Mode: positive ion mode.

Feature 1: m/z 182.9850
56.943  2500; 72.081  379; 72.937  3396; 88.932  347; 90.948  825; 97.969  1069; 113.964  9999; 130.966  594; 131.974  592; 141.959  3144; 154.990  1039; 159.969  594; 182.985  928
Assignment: Likely inorganic or metal-containing ion. RT 204 s.

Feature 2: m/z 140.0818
55.055  365; 56.050  1360 [C3H6N+ loss of C3H4N2O]; 57.045  1059 [C2H5N2+ loss of C4H5NO]; 58.029  1204 [C2H4NO+ loss of C4H6N2]; 58.065  302; 59.061  338; 67.054  396; 70.065  2855 [C4H8N+ loss of C2H2N2O]; 71.061  603 [C3H7N2+ loss of C3H3NO]; 74.096  9999; 81.045  775 [C4H5N2+ loss of C2H5NO]; 81.070  325; 94.065  1162; 95.060  920 [C5H7N2+ loss of CH3NO]; 97.076  881 [C5H9N2+ loss of HNCO]; 98.060  1105 [C5H8NO+ loss of CH2N2]; 98.071  8199 [C4H8N3+ loss of C2H2O]; 98.961  323; 99.055  1913 [C4H7N2O+ loss of C2H3N]; 112.039  609; 112.076  348; 112.087  660 [C5H10N3+ loss of CO]; 114.089  638; 116.972  851; 122.060  755; 122.071  3568 [C6H8N3+ loss of H2O]; 123.055  681 [C6H7N2O+ loss of NH3]; 140.082  8207 [C6H10N3O+ (precursor)]
Assignment: C6H10N3O+; most likely C6H9N3O as [M+H]+. No structure assigned. Class: Organonitrogen compounds. RT 205 s.

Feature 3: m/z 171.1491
55.055  2064 [C4H7+ loss of C5H12N2O]; 69.070  500 [C5H9+ loss of C4H10N2O]; 70.065  302; 72.044  8544 [C3H6NO+ loss of C6H13N]; 72.081  690 [C4H10N+ loss of C5H9NO]; 83.086  2340 [C6H11+ loss of C3H8N2O]; 84.044  9560 [C4H6NO+ loss of C5H13N]; 86.060  304; 86.096  471 [C5H12N+ loss of C4H7NO]; 89.071  8334 [C3H9N2O+ loss of C6H10]; 93.058  346; 94.061  464; 100.076  310; 113.107  546 [C6H13N2+ loss of C3H6O]; 126.091  351; 130.050  6303; 154.134  319; 171.149  9999 [C9H19N2O+ (precursor)]
Assignment: Best ion formula, uncertain: C9H19N2O+. RT 203 s.

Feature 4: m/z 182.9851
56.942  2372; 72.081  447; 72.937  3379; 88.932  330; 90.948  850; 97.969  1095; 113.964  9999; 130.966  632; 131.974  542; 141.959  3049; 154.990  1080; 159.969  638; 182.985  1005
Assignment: Likely inorganic or metal-containing ion. RT 193 s.

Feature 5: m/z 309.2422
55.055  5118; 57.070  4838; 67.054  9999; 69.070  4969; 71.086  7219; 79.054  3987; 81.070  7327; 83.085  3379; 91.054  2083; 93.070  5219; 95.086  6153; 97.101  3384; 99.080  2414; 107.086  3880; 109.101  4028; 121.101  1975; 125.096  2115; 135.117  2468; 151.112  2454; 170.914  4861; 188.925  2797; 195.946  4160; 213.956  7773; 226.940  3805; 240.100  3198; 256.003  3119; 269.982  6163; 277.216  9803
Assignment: Mass differences fit CH4O to 277.216. By mass alone: 151.112 C10H15O+, 135.117 C10H15+, 125.096 C8H13O+, 121.101 C9H13+, 109.101 C8H13+, 107.086 C8H11+, 99.080 C6H11O+, 97.101 C7H13+, 95.086 C7H11+, 93.070 C7H9+, 91.054 C7H7+, 83.085 C6H11+, 81.070 C6H9+, 79.054 C6H7+, 71.086 C5H11+, 69.070 C5H9+, 67.054 C5H7+, 57.070 C4H9+, 55.055 C4H7+. Possible markers: 91.054 (benzyl or tropylium). No confident formula. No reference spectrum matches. RT 182 s.

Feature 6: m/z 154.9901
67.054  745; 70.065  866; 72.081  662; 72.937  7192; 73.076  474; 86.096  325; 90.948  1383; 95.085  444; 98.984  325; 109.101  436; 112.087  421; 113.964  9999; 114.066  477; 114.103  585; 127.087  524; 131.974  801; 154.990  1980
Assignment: Likely inorganic or metal-containing ion. RT 198 s.

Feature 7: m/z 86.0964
53.003  204; 56.050  137 [C3H6N+ loss of C2H6]; 57.058  326; 58.065  290 [C3H8N+ loss of C2H4]; 68.050  100; 69.034  603; 69.070  1809 [C5H9+ loss of NH3]; 86.096  9999 [C5H12N+ (precursor)]
Assignment: C5H12N+; most likely C5H11N as [M+H]+. No structure assigned. RT 163 s.
Ranked candidates for C5H11N [M+H]+: pentan-2-imine, CCCC(C)=N 0.05; Piperidine, C1CCNCC1 0.05; not listed 0.90

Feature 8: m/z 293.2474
55.055  828 [C4H7+]; 67.054  8900 [C5H7+]; 69.070  1014 [C5H9+]; 79.054  1222 [C6H7+]; 81.070  9999 [C6H9+]; 83.086  608 [C6H11+]; 91.054  501 [C7H7+]; 93.070  1473 [C7H9+]; 95.086  8608 [C7H11+ loss of C12H22O2]; 107.086  1048 [C8H11+ loss of C11H22O2]; 109.101  3410 [C8H13+ loss of C11H20O2]; 119.086  504 [C9H11+ loss of C10H22O2]; 121.101  987 [C9H13+ loss of C10H20O2]; 123.117  1692 [C9H15+ loss of C10H18O2]; 131.086  779 [C10H11+ loss of C9H22O2]; 135.117  721 [C10H15+ loss of C9H18O2]; 137.133  1196 [C10H17+ loss of C9H16O2]; 145.101  479 [C11H13+ loss of C8H20O2]; 147.117  427 [C11H15+ loss of C8H18O2]; 149.133  476 [C11H17+ loss of C8H16O2]; 151.148  619 [C11H19+ loss of C8H14O2]; 159.117  576 [C12H15+ loss of C7H18O2]; 173.133  768; 177.127  440 [C12H17O+ loss of C7H16O]; 187.148  439; 243.211  949 [C18H27+ loss of CH6O2]; 261.221  1020 [C18H29O+ loss of CH4O]; 293.247  2629 [C19H33O2+ (precursor)]
Assignment: A weak lead: FA 18:3 methyl ester, C19H32O2, [M+H]+. RT 189 s.

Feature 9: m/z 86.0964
53.003  195; 56.050  126 [C3H6N+ loss of C2H6]; 57.058  395; 58.065  428 [C3H8N+ loss of C2H4]; 68.050  162; 69.034  654; 69.070  1927 [C5H9+ loss of NH3]; 86.096  9999 [C5H12N+ (precursor)]
Assignment: C5H12N+; most likely C5H11N as [M+H]+. No structure assigned. RT 186 s.
Ranked candidates for C5H11N [M+H]+: pentan-2-imine, CCCC(C)=N 0.10; Piperidine, C1CCNCC1 0.10; not listed 0.80

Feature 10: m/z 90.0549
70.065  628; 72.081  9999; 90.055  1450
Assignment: The ion is C3H8NO2+. Some main peaks are unassigned, so the spectrum may be mixed. RT 173 s.

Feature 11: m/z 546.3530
57.070  477 [C4H9+]; 60.081  448 [C3H10N+]; 71.073  363; 71.086  323; 86.096  2159 [C5H12N+]; 104.107  9999 [C5H14NO+]; 146.982  1276 [C2H5NaO4P+]; 341.305  703 [C21H41O3+]; 487.279  3586 [C23H45NaO7P+ loss of C3H9N]; 546.352  2544 [C26H54NNaO7P+ (precursor)]
Assignment: C26H54NNaO7P+; most likely C26H54NO7P as [M+Na]+. No structure assigned. Class: Glycerophospholipids. RT 198 s.

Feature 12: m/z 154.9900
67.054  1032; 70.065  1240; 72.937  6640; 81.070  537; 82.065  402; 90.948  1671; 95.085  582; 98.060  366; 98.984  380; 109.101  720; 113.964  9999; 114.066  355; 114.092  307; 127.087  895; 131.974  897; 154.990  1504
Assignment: Probably not a sample metabolite as such: iron adduct ion, FeC4H7N2O+. RT 173 s.

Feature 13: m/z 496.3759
57.034  554 [C3H5O+]; 57.070  1276 [C4H9+]; 60.081  1363 [C3H10N+]; 62.060  3171 [C2H8NO+]; 71.073  529; 71.086  981 [C5H11+]; 75.044  1258 [C3H7O2+]; 85.101  571 [C6H13+]; 86.096  4707 [C5H12N+]; 98.984  1793 [H4O4P+]; 104.107  8695 [C5H14NO+]; 125.000  2639 [C2H6O4P+]; 155.010  375; 173.021  319; 184.073  9999 [C5H15NO4P+]; 355.319  715; 355.358  437 [C23H47O2+ loss of C2H8NO4P]; 453.334  1388 [C23H50O6P+ loss of C2H5N]; 478.323  748
Assignment: A weak lead: LPC O-17:0, C25H54NO6P, [M+H]+. RT 204 s.

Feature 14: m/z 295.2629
55.055  6327 [C4H7+]; 57.070  3261 [C4H9+]; 67.054  6440 [C5H7+]; 69.070  9999 [C5H9+]; 79.054  2434 [C6H7+]; 81.070  9418 [C6H9+]; 83.086  6650 [C6H11+]; 91.054  2127 [C7H7+]; 93.070  3947 [C7H9+]; 95.086  8529 [C7H11+]; 97.065  1636 [C6H9O+ loss of C13H26O]; 97.101  5244 [C7H13+ loss of C12H22O2]; 105.070  2551 [C8H9+ loss of C11H26O2]; 107.086  3071 [C8H11+ loss of C11H24O2]; 109.101  4589 [C8H13+ loss of C11H22O2]; 111.117  2031 [C8H15+ loss of C11H20O2]; 119.086  2903 [C9H11+ loss of C10H24O2]; 121.101  2773 [C9H13+ loss of C10H22O2]; 123.117  2099 [C9H15+ loss of C10H20O2]; 133.101  3183 [C10H13+ loss of C9H22O2]; 135.117  2500 [C10H15+ loss of C9H20O2]; 147.117  2373 [C11H15+ loss of C8H20O2]; 149.133  2113 [C11H17+ loss of C8H18O2]; 161.132  1932 [C12H17+ loss of C7H18O2]; 175.148  1667; 245.226  7529 [C18H29+ loss of CH6O2]; 263.237  8481 [C18H31O+ loss of CH4O]; 295.262  1693 [C19H35O2+ (precursor)]
Assignment: A weak lead: FA 18:1;O methyl ester, C19H36O3, [M+H-H2O]+. RT 193 s.

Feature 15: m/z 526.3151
57.034  574 [C3H5O+]; 57.070  3144 [C4H9+]; 60.045  1410 [C2H6NO+]; 60.081  624 [C3H10N+]; 67.054  658 [C5H7+]; 69.070  574 [C5H9+]; 71.086  2055 [C5H11+]; 81.070  876 [C6H9+]; 83.086  597 [C6H11+]; 85.101  1196 [C6H13+]; 86.096  1839 [C5H12N+]; 88.039  7236 [C3H6NO2+]; 95.086  1319 [C7H11+]; 97.101  504 [C7H13+]; 98.984  3525 [H4O4P+]; 104.107  3205 [C5H14NO+]; 105.110  1026; 106.050  3139 [C3H8NO3+]; 109.101  532 [C8H13+]; 125.000  964 [C2H6O4P+]; 155.010  2937 [C3H8O5P+]; 173.021  582 [C3H10O6P+]; 184.073  2780 [C5H15NO4P+]; 185.077  1207; 186.078  704; 341.305  9999 [C21H41O3+ loss of C3H8NO6P]; 354.300  1006 [C21H40NO3+ loss of C3H9O6P]; 421.271  2259 [C21H42O6P+ loss of C3H7NO3]
Assignment: A weak lead: LPS 18:0, C24H48NO9P, [M+H]+. RT 189 s.

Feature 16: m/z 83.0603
55.055  2754; 56.050  3337 [C3H6N+ loss of HCN]; 72.084  157; 83.060  9999 [C4H7N2+ (precursor)]
Assignment: C4H7N2+; most likely C4H6N2 as [M+H]+. No structure assigned. A better scan would help confirm this. RT 154 s.
Ranked candidates for C4H6N2 [M+H]+: Fomepizole, Cc1cn[nH]c1 0.24; 4-methylimidazole, Cc1cnc[nH]1 0.05; 2-Methylimidazole, Cc1ncc[nH]1 0.04; not listed 0.67

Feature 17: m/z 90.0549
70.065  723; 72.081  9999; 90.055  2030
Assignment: The ion is C3H8NO2+. Some main peaks are unassigned, so the spectrum may be mixed. RT 197 s.

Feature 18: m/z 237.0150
55.055  399; 57.070  262; 61.011  5258 [C2H5S+ loss of C8H4N2OS]; 67.054  597; 69.070  670; 79.054  255; 81.070  637; 83.086  525; 86.006  3520 [C3H4NS+ loss of C7H5NOS]; 93.070  361; 95.086  596; 97.101  297; 107.086  313; 109.101  299; 121.101  519; 135.117  425; 152.017  8178 [C7H6NOS+ loss of C3H3NS]; 164.016  568 [C8H6NOS+ loss of C2H3NS]; 177.012  6767 [C8H5N2OS+ loss of C2H4S]; 191.027  1625 [C9H7N2OS+ loss of CH2S]; 193.973  2429; 219.211  610; 237.015  9999 [C10H9N2OS2+ (precursor)]
Assignment: [M+H]+ of C10H8N2OS2; best candidate, uncertain: 2-(4,5-dihydro-1,3-thiazol-2-yl)-1,3-benzothiazol-6-ol, Oc1ccc2nc(C3=NCCS3)sc2c1. Class: Benzothiazoles. RT 188 s.
Ranked candidates for C10H8N2OS2 [M+H]+: 2-(4,5-dihydro-1,3-thiazol-2-yl)-1,3-benzothiazol-6-ol, Oc1ccc2nc(C3=NCCS3)sc2c1 0.52; 2-(4,5-dihydro-1,3-thiazol-2-yl)-1,2-benzothiazol-3-one, O=c1c2ccccc2sn1C1=NCCS1 0.04; 2-(4,5-dihydro-1,3-thiazol-2-yl)-1,3-benzothiazol-4-ol, Oc1cccc2sc(C3=NCCS3)nc12 0.04; not listed 0.40

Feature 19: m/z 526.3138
55.055  474 [C4H7+]; 57.034  562 [C3H5O+]; 57.070  2876 [C4H9+]; 60.045  1335 [C2H6NO+]; 67.054  803 [C5H7+]; 69.070  542 [C5H9+]; 70.029  318; 71.086  1929 [C5H11+]; 81.070  906 [C6H9+]; 83.086  508 [C6H11+]; 85.101  971 [C6H13+]; 88.039  6464 [C3H6NO2+]; 95.086  1147 [C7H11+]; 97.101  447 [C7H13+]; 98.984  3264 [H4O4P+]; 104.107  329; 106.050  3003 [C3H8NO3+]; 109.101  517 [C8H13+]; 155.010  2702 [C3H8O5P+]; 173.021  557 [C3H10O6P+]; 184.074  366; 341.305  9999 [C21H41O3+ loss of C3H8NO6P]; 354.300  977 [C21H40NO3+ loss of C3H9O6P]; 421.271  2304 [C21H42O6P+ loss of C3H7NO3]
Assignment: A weak lead: LPS 18:0, C24H48NO9P, [M+H]+. RT 167 s.

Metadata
Source: Mus musculus
MS platform: Q Exactive
Preparation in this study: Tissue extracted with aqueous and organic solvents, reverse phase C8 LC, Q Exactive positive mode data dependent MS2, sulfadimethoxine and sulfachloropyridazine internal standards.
Sample metadata: setting: ileum; treatment: Trypanosoma cruzi infection; method: C8 reverse phase, positive mode, Q Exactive ddMS2; health: Chagas disease; material: small intestine tissue; time: 89 days post infection; distance from anus: 10 cm
Data set: Mice GIMap Small-Intestine Positive
